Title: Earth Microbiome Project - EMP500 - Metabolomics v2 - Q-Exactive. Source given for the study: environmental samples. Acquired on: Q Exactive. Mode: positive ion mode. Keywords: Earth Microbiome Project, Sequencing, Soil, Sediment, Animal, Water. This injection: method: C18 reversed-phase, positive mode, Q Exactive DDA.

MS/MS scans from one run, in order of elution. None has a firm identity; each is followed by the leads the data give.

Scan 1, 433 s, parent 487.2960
[57.0704, 31](C4H9+) [263.0468, 25](C13H12O4P+) [319.1092, 44](C17H20O4P+ (loss of C12H24)) [374.1227, 2] [375.1720, 100](C21H28O4P+ (loss of C8H16)) [431.2344, 17](C25H36O4P+ (loss of C4H8)) [461.3677, 2]
Annotation: Tentatively CC(C)(C)c1cc2c(c(C(C)(C)C)c1)OP(=O)(O)Oc1c(cc(C(C)(C)C)cc1C(C)(C)C)C2 (C29H43O4P, [M+H]+).
Ranked candidates for C29H43O4P [M+H]+: CC(C)(C)c1cc2c(c(C(C)(C)C)c1)OP(=O)(O)Oc1c(cc(C(C)(C)C)cc1C(C)(C)C)C2 (53%); CC(C)(C)c1ccc2c(C(C)(C)C)c1Cc1c(C(C)(C)C)ccc(c1C(C)(C)C)OP(=O)(O)O2 (4%); COP1(=O)Oc2c(cc(C(C)(C)C)cc2C(C)(C)C)-c2cc(C(C)(C)C)cc(C(C)(C)C)c2O1 (4%); CC(C)(C)c1cc2c(c(C(C)(C)C)c1)Cc1c(cc(C(C)(C)C)cc1C(C)(C)C)OP(=O)(O)O2 (4%); other (35%)

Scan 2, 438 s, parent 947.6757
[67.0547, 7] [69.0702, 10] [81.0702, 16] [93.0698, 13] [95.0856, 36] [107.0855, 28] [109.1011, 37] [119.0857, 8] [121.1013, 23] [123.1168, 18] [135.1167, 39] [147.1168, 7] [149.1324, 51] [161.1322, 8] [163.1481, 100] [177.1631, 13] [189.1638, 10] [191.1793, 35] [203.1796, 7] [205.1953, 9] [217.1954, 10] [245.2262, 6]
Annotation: Low-mass fragments fit 163.1481 C12H19+, 161.1322 C12H17+, 149.1324 C11H17+, 147.1168 C11H15+, 135.1167 C10H15+, 123.1168 C9H15+, 121.1013 C9H13+, 119.0857 C9H11+, 109.1011 C8H13+, 107.0855 C8H11+, 95.0856 C7H11+, 93.0698 C7H9+, 81.0702 C6H9+, 69.0702 C5H9+, 67.0547 C5H7+.

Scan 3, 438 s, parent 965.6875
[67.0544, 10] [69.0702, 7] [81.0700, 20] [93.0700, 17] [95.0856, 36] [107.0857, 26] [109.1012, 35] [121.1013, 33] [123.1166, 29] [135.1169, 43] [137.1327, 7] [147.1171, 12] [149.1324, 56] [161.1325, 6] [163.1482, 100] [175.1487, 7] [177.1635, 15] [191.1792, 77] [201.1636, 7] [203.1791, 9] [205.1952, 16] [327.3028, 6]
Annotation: Low-mass fragments fit 163.1482 C12H19+, 161.1325 C12H17+, 149.1324 C11H17+, 147.1171 C11H15+, 137.1327 C10H17+, 135.1169 C10H15+, 123.1166 C9H15+, 121.1013 C9H13+, 109.1012 C8H13+, 107.0857 C8H11+, 95.0856 C7H11+, 93.0700 C7H9+, 81.0700 C6H9+, 69.0702 C5H9+, 67.0544 C5H7+.

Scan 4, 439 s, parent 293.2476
[67.0546, 67](C5H7+) [69.0700, 7](C5H9+) [81.0701, 100](C6H9+) [83.0857, 7](C6H11+) [93.0700, 14](C7H9+) [95.0855, 94](C7H11+ (loss of C12H22O2)) [107.0856, 13](C8H11+ (loss of C11H22O2)) [109.1012, 55](C8H13+ (loss of C11H20O2)) [117.0700, 8](C9H9+ (loss of C10H24O2)) [121.1014, 13](C9H13+ (loss of C10H20O2)) [123.1168, 27](C9H15+ (loss of C10H18O2)) [131.0856, 9](C10H11+ (loss of C9H22O2)) [135.1166, 15](C10H15+ (loss of C9H18O2)) [137.1322, 14](C10H17+ (loss of C9H16O2)) [145.1004, 6](C11H13+ (loss of C8H20O2)) [159.1167, 10](C12H15+ (loss of C7H18O2)) [163.1112, 8](C11H15O+ (loss of C8H18O)) [173.1322, 13] [177.1273, 7](C12H17O+ (loss of C7H16O)) [243.2113, 10](C18H27+ (loss of CH6O2)) [261.2224, 9] [293.2478, 22](C19H33O2+ precursor)
Annotation: A weak lead: FA 18:3 methyl ester, C19H32O2, [M+H]+.

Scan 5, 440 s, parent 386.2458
[69.0703, 3] [81.0701, 7](C6H9+) [83.0856, 3] [93.0699, 19](C7H9+) [95.0856, 11](C7H11+) [100.1121, 100](C6H14N+) [107.0855, 12](C8H11+) [109.0648, 4](C7H9O+) [109.1012, 6](C8H13+) [119.0855, 4] [121.1012, 10](C9H13+) [133.1010, 3] [135.1168, 4] [145.1013, 6](C11H13+) [146.1175, 87] [147.1166, 4](C11H15+) [153.0466, 2] [177.1638, 7](C13H21+) [187.1484, 6](C14H19+ (loss of C11H14NNaO)) [205.1586, 7](C14H21O+ (loss of C11H12NNa)) [350.2691, 3] [386.2456, 45](C25H33NNaO+ precursor)
Annotation: Tentative composition C25H33NNaO+. Another ion of the same compound would help confirm this.

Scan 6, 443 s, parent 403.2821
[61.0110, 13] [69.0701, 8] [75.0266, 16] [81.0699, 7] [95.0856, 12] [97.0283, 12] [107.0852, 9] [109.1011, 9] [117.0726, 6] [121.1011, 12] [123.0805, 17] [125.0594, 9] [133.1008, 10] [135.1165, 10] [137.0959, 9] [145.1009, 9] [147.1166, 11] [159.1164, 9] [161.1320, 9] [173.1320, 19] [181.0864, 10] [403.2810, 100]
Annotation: Low-mass fragments fit 173.1320 C13H17+, 161.1320 C12H17+, 159.1164 C12H15+, 147.1166 C11H15+, 145.1009 C11H13+, 137.0959 C9H13O+, 135.1165 C10H15+, 133.1008 C10H13+, 125.0594 C7H9O2+, 123.0805 C8H11O+, 121.1011 C9H13+, 109.1011 C8H13+, 107.0852 C8H11+, 97.0283 C5H5O2+, 95.0856 C7H11+, 81.0699 C6H9+, 69.0701 C5H9+.

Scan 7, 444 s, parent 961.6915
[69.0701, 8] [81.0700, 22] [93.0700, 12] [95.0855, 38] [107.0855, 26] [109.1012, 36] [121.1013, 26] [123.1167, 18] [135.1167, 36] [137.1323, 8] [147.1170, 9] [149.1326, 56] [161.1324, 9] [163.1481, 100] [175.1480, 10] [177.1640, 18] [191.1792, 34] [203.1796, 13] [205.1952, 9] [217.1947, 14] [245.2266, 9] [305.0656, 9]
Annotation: Low-mass fragments fit 163.1481 C12H19+, 161.1324 C12H17+, 149.1326 C11H17+, 147.1170 C11H15+, 137.1323 C10H17+, 135.1167 C10H15+, 123.1167 C9H15+, 121.1013 C9H13+, 109.1012 C8H13+, 107.0855 C8H11+, 95.0855 C7H11+, 93.0700 C7H9+, 81.0700 C6H9+, 69.0701 C5H9+.

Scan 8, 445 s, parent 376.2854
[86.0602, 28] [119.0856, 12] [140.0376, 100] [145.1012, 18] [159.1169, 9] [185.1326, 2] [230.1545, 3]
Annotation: Tentative composition C23H38NO3+. A better scan would help confirm this. Some main peaks are unassigned, so the spectrum may be mixed.
